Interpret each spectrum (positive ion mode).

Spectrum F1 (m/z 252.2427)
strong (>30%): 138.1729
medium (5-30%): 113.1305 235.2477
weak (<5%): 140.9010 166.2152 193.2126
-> Composition C15H30N3+; not identified further. A better scan would help confirm this. Some main peaks are unassigned, so the spectrum may be mixed. Retention 21.6 min.

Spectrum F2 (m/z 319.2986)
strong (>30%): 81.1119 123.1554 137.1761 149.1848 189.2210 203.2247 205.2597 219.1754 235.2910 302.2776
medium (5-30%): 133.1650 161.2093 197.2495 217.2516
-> Composition C22H39O+; not identified further. A better scan would help confirm this. Some main peaks are unassigned, so the spectrum may be mixed. Retention 21.6 min.

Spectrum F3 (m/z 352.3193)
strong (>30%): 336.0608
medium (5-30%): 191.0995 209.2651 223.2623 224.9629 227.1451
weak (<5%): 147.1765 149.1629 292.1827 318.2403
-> Ion formula probably C22H42NO2+. Some main peaks are unassigned, so the spectrum may be mixed. Retention 21.6 min.

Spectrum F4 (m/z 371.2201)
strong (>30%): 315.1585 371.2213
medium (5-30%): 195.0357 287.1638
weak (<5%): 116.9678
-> Mass differences fit C4H8 to 315.1585. Main product ions: 315.1585 C19H23O4+, 287.1638 C18H23O3+. Ion formula probably C23H31O4+. Retention 21.6 min.

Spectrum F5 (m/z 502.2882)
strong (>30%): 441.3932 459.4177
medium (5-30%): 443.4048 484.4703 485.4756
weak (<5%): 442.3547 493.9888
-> Composition C23H46NNaO7P+; not identified further. A better scan would help confirm this. Some main peaks are unassigned, so the spectrum may be mixed. Retention 21.7 min.

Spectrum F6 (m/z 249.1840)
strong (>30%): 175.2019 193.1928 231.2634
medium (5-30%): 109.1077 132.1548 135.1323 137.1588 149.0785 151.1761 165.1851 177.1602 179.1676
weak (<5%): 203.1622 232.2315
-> Composition C16H25O2+; not identified further. A better scan would help confirm this. Some main peaks are unassigned, so the spectrum may be mixed. Retention 21.7 min.

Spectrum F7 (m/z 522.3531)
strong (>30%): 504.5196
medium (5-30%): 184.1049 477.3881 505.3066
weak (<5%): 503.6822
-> Composition C26H53NO7P+; not identified further. A better scan would help confirm this. Some main peaks are unassigned, so the spectrum may be mixed. Retention 21.8 min.

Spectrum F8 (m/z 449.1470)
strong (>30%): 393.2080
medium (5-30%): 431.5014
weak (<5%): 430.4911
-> Ion formula probably C19H31O8P2+. A better scan would help confirm this. Some main peaks are unassigned, so the spectrum may be mixed. Retention 21.8 min.

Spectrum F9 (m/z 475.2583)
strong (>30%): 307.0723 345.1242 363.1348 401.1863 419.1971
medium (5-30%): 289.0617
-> Mass differences fit C4H8 to 419.1971. Ranked ion formulas (unconfirmed): C27H40O5P+ 0.52. If right, neutral C27H39O5P, [M+H]+. Retention 21.9 min.

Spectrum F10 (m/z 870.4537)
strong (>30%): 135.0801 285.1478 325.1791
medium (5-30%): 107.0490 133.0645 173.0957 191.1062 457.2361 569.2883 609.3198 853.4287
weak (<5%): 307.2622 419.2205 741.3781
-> C54H64NO9+; most likely C54H60O9 as [M+NH4]+. No structure assigned. Retention 22.0 min.
Structure candidates for C54H60O9 [M+NH4]+, most likely first: CC1(C)c2ccc(cc2)OCC(O)COc2ccc(cc2)C(C)(C)c2ccc(cc2)OCC(O)COc2ccc(cc2)C(C)(C)c2ccc(cc2)OCC(O)COc2ccc1cc2: 0.16; CC(C)(c1ccc(O)cc1)c1ccc(OCC(O)COc2ccc(C(C)(C)c3ccc(OCC(O)COc4ccc(C(C)(C)c5ccc(OCC6CO6)cc5)cc4)cc3)cc2)cc1 (in silico): 0.06; C=C(C)c1ccccc1OCC(O)COc1ccc(C(C)(C)c2ccc(OCC(O)COc3ccc(C(C)(C)c4ccc(OCC(O)COc5ccccc5)cc4)cc3)cc2)cc1 (in silico): 0.03; none of these: 0.75

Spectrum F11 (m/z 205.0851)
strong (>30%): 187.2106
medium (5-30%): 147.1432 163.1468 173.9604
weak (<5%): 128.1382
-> Ion formula probably C12H13O3+. Some main peaks are unassigned, so the spectrum may be mixed. Retention 22.0 min.

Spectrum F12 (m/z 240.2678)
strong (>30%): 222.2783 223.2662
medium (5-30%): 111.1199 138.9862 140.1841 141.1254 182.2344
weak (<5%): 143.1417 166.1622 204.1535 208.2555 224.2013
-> Ion formula probably C16H34N+. A better scan would help confirm this. Some main peaks are unassigned, so the spectrum may be mixed. Retention 22.0 min.

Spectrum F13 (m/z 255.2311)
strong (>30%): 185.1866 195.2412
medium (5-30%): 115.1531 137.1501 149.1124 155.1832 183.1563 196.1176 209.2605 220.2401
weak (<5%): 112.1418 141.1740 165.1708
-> Ion formula probably C16H31O2+. A better scan would help confirm this. Some main peaks are unassigned, so the spectrum may be mixed. Retention 22.2 min.

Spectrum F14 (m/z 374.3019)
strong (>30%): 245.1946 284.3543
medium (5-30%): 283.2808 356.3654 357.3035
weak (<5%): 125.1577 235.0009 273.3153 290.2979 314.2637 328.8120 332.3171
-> Composition C22H41NNaO2+; not identified further. Another ion of the same compound would help confirm this. Retention 22.2 min.

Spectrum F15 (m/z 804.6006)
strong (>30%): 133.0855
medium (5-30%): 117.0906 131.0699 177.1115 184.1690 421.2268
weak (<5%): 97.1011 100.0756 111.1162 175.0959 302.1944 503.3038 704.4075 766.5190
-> Peaks explained: 177.1115 C8H17O4+, 133.0855 C6H13O3+, 117.0906 C6H13O2+. C40H86NO14+; most likely C40H82O14 as [M+NH4]+. No structure assigned. Retention 22.2 min.
Structure candidates for C40H82O14 [M+NH4]+, most likely first: CCCCCCCCCCCCCCOCCOCCOCCOCCOCCOCCOCCOCCOCCOCCOCCOCCOCCO: 0.51; none of these: 0.49

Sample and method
Organism or sample type: Homo sapiens
Mass spectrometer: LTQ Orbitrap Velos
Preparation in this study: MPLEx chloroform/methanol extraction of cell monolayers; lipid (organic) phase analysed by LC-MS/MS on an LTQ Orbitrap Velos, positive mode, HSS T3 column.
This injection: material: primary human airway epithelial cells; treatment: icMERS-CoV infection; method: lipidomics LC-MS/MS positive mode, HSS T3 column, LTQ Orbitrap Velos; time: 36 h
Data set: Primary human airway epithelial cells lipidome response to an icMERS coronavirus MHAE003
